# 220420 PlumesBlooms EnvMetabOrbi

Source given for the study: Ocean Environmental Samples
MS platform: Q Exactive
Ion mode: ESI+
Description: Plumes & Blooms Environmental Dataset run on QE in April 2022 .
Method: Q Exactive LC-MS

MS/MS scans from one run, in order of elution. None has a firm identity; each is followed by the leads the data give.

add_spectrum(spectrum_id=1, selected_ion_mz=468.2232, z="1+", rt_seconds=437, m_z=np.array([253.123, 295.133, 299.128, 313.144, 327.159, 341.139, 355.154, 359.149, 373.165, 383.146, 387.182, 391.178, 401.159, 405.194, 415.165, 419.172, 433.184, 451.200]), abundance=np.array([39, 49, 41, 51, 55, 47, 63, 45, 79, 38, 43, 46, 90, 49, 37, 86, 100, 66]), label=["C17H17O2+", "", "", "", "C20H23O4+", "C20H21O5+", "C21H23O5+", "C20H23O6+", "C21H25O6+ (C2H9NO3 lost)", "", "", "", "C22H25O7+ (CH9NO2 lost)", "", "", "", "", ""])
Ion C23H34NO9+, likely [M+NH4]+ of C23H30O9; structure open.

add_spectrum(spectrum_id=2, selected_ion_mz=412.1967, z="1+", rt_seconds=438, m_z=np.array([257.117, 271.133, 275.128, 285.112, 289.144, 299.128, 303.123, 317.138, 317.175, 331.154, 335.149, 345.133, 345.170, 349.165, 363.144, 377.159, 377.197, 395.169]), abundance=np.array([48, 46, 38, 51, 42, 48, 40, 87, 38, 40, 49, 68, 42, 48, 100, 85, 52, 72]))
Mass differences fit H2O + NH3 to 377.159.

add_spectrum(spectrum_id=3, selected_ion_mz=498.2335, z="1+", rt_seconds=440, m_z=np.array([161.096, 283.133, 297.148, 311.127, 325.144, 343.154, 353.138, 357.170, 371.149, 385.164, 389.161, 399.140, 403.176, 413.153, 431.169, 445.176, 449.184, 463.196]), abundance=np.array([37, 49, 42, 41, 60, 54, 38, 40, 64, 65, 46, 44, 87, 45, 100, 42, 89, 95]), label=["C11H13O+", "", "", "", "", "", "C21H21O5+", "C21H25O5+", "C21H23O6+", "C22H25O6+", "C21H25O7+", "", "C22H27O7+ (C2H9NO3 lost)", "", "", "", "", "C24H31O9+ (H2O + NH3 lost)"])
Ion C24H36NO10+, likely [M+NH4]+ of C24H32O10; structure open.

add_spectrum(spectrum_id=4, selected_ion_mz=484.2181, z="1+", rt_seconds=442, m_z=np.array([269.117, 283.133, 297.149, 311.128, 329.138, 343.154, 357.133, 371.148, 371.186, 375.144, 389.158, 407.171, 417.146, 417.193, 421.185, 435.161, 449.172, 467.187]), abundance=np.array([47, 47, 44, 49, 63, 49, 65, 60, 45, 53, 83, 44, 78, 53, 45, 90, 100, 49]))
Ion C23H34NO10+, likely [M+NH4]+ of C23H30O10; structure open.

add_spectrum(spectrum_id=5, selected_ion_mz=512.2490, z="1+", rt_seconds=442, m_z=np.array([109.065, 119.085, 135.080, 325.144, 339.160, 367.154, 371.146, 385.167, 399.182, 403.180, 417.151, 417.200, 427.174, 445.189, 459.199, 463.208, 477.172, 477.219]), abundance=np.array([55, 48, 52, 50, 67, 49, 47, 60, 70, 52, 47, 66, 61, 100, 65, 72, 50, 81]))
Composition C25H38NO10+; not identified further. This scan alone may not settle the call.

add_spectrum(spectrum_id=6, selected_ion_mz=468.2228, z="1+", rt_seconds=443, m_z=np.array([241.123, 253.123, 267.138, 295.133, 313.146, 327.159, 341.138, 355.154, 359.149, 373.165, 387.181, 391.177, 401.157, 405.192, 415.166, 419.173, 433.182, 451.203]), abundance=np.array([38, 43, 41, 51, 45, 48, 55, 64, 42, 74, 42, 47, 87, 42, 44, 82, 100, 46]), label=["C16H17O2+", "C17H17O2+", "", "", "", "C20H23O4+", "C20H21O5+", "C21H23O5+", "C20H23O6+", "C21H25O6+ (C2H9NO3 lost)", "C22H27O6+ (CH7NO3 lost)", "", "", "C22H29O7+ (CH5NO2 lost)", "", "", "", ""])
Ion C23H34NO9+, likely [M+NH4]+ of C23H30O9; structure open.

add_spectrum(spectrum_id=7, selected_ion_mz=412.1968, z="1+", rt_seconds=444, m_z=np.array([257.117, 285.112, 289.144, 299.128, 299.164, 303.123, 317.138, 317.175, 335.149, 345.133, 345.170, 349.164, 359.186, 363.144, 363.181, 377.158, 377.197, 395.170]), abundance=np.array([40, 36, 32, 34, 39, 32, 69, 61, 41, 51, 85, 39, 33, 70, 34, 60, 100, 60]), label=["", "C17H17O4+", "C17H21O4+", "C18H19O4+", "C19H23O3+", "C17H19O5+", "C18H21O5+ (C2H9NO3 lost)", "C19H25O4+ (CH5NO4 lost)", "C18H23O6+ (C2H7NO2 lost)", "C19H21O6+ (CH9NO2 lost)", "", "C19H25O6+ (CH5NO2 lost)", "", "C19H23O7+ (CH7NO lost)", "", "", "", "C20H27O8+ (NH3 lost)"])
Ion C20H30NO8+, likely [M+NH4]+ of C20H26O8; structure open.

add_spectrum(spectrum_id=8, selected_ion_mz=498.2338, z="1+", rt_seconds=446, m_z=np.array([107.086, 167.071, 283.133, 297.149, 311.128, 325.143, 343.154, 353.138, 357.170, 371.149, 385.164, 389.160, 399.141, 403.177, 413.153, 431.167, 449.185, 463.195]), abundance=np.array([38, 38, 41, 47, 44, 50, 51, 45, 46, 56, 61, 45, 42, 80, 46, 100, 62, 84]), label=["C8H11+", "C9H11O3+", "", "", "", "", "", "C21H21O5+", "C21H25O5+", "C21H23O6+", "C22H25O6+", "C21H25O7+", "", "", "", "", "", ""])
Ion C24H36NO10+, likely [M+NH4]+ of C24H32O10; structure open.
